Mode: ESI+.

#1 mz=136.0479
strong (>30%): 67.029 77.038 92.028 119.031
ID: Ion formula C4H7N3NaO+; adduct and structure open. This ion alone may not settle the call. Much of the strong signal is not assigned to this ion. The spectrum may be mixed. Retention time: 454 s.

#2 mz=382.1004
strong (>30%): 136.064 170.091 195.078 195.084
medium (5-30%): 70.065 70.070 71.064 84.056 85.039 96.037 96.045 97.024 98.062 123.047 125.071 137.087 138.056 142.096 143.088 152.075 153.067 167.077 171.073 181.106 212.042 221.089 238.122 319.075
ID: Fragments with one fitting formula: 96.045 C5H6NO+, 85.039 C3H5N2O+, 70.065 C4H8N+. No confident formula. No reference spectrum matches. Retention time: 453 s.

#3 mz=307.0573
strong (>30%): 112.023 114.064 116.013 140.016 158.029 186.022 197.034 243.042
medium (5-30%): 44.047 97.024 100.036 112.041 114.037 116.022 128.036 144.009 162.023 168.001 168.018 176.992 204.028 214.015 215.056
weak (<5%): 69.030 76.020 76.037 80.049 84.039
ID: C10H15N2O7S+; most likely C10H14N2O7S as [M+H]+. No structure assigned. Likely class: Carboxylic acids and derivatives. This scan alone may not settle the call. Retention time: 453 s.
Assigned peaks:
  76.020 C2H6NS+
  80.049 C5H6N+
  112.023 CH6NO5+
  114.037 C5H8NS+
  140.016 C6H6NOS+
  158.029 C2H8NO7+
  162.023 C5H8NO3S+
  186.022 C7H8NO3S+
  204.028 C10H6NO4+
  214.015 C8H8NO4S+
  243.042 C9H11N2O4S+

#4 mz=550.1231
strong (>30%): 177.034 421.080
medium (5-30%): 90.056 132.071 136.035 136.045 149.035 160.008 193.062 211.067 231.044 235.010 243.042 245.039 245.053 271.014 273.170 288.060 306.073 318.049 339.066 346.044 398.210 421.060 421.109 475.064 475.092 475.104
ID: Precursor loses C2H5NO2 to 475.092, C5H7NO3 to 421.080. Fragments with one fitting formula: 90.056 C3H8NO2+. No confident formula. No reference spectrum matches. Retention time: 455 s.

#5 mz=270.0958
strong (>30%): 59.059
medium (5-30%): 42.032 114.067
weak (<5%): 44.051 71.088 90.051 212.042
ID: Fragments with one fitting formula: 59.059 C2H7N2+, 42.032 C2H4N+. No confident formula. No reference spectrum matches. Retention time: 455 s.

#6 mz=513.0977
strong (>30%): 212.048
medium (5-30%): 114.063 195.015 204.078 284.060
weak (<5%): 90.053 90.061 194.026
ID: Formula candidates: C17H23N4NaO11P+ (93% of fragment height). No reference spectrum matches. Retention time: 459 s.

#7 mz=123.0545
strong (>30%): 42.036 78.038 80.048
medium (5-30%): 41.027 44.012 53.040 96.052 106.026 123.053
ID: Ion formula C6H7N2O+; adduct and structure open. This scan alone may not settle the call. Retention time: 459 s.

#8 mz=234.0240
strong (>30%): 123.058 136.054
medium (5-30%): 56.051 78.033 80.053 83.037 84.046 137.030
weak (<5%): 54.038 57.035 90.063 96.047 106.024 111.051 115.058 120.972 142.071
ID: Ion formula C4H10N3NaO5P+; adduct and structure open. This ion alone may not settle the call. Much of the strong signal is not assigned to this ion. Retention time: 456 s.

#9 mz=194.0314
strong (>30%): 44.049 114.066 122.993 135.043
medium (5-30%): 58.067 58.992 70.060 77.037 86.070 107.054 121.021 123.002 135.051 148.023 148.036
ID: Ion formula C4H9N3O4P+; adduct and structure open. Retention time: 455 s.
Assigned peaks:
  44.049 C2H6N+
  58.067 C3H8N+
  86.070 C3H8N3+
  114.066 C4H8N3O+
Structure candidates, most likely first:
  0.30 Phosphocreatine, CN(CC(=O)O)C(=N)NP(=O)(O)O as [M+H-H2O]+
  0.30 Phosphocreatinine, CN1CC(=O)NC1=NP(=O)(O)O as [M+H]+
  0.40 none of these

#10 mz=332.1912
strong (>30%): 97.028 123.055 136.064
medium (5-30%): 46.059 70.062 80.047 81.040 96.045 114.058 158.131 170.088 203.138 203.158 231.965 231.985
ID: Fragments with one fitting formula: 96.045 C5H6NO+. No confident formula. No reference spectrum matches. The spectrum may be mixed. Retention time: 457 s.

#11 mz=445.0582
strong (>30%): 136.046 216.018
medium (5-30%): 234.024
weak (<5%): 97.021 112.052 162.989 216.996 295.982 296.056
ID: Tentative composition C8H20N6NaO10P2+. Likely class: Carboxylic acids and derivatives. Retention time: 458 s.
Structure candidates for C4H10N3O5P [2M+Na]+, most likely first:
  0.30 Phosphocreatine, CN(CC(=O)O)C(=N)NP(=O)(O)O
  0.70 none of these

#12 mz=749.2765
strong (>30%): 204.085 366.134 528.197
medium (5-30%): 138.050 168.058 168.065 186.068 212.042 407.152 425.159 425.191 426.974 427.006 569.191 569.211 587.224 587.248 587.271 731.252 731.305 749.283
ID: C28H49N2O21+; most likely C28H48N2O21 as [M+H]+. No structure assigned. Likely class: Organooxygen compounds. Retention time: 455 s.
Assigned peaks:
  168.065 C8H10NO3+
  204.085 C8H14NO5+
  366.134 C21H20NO5+
  425.159 C12H29N2O14+
  587.224 C22H39N2O16+
  749.283 C28H49N2O21+ (precursor)
Structure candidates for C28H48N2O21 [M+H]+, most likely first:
  0.07 Glycan Man2a, CC(=O)NC1C(O)OC(CO)C(OC2OC(CO)C(OC3OC(COC4OC(CO)C(O)C(O)C4O)C(O)C(O)C3O)C(O)C2NC(C)=O)C1O
  0.03 CC(=O)NC1C(O)OC(CO)C(OC2OC(COC3OC(CO)C(O)C(O)C3NC(C)=O)C(O)C(OC3OC(CO)C(O)C(O)C3O)C2O)C1O
  0.90 none of these

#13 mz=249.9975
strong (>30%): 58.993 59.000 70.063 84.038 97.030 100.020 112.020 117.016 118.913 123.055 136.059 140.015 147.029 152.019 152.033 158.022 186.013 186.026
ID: Tentative composition C4H10KN3O5P+. This ion alone may not settle the call. Retention time: 456 s.

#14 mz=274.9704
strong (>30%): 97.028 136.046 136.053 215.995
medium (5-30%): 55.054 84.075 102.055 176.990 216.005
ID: Fragments with one fitting formula: 55.054 C4H7+. No confident formula. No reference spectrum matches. Retention time: 454 s.

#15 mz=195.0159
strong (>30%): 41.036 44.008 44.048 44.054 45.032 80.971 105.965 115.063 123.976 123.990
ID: Ion formula C4H8N2O5P+; adduct and structure open. This ion alone may not settle the call. Much of the strong signal is not assigned to this ion. Retention time: 454 s.

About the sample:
Sample origin: Homo sapiens
Instrument: ABI Sciex 6600 TripleTOF
Strain: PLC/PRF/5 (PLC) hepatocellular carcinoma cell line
Material: Cultured cells
Genotype: circLARP2 knockout
Sample: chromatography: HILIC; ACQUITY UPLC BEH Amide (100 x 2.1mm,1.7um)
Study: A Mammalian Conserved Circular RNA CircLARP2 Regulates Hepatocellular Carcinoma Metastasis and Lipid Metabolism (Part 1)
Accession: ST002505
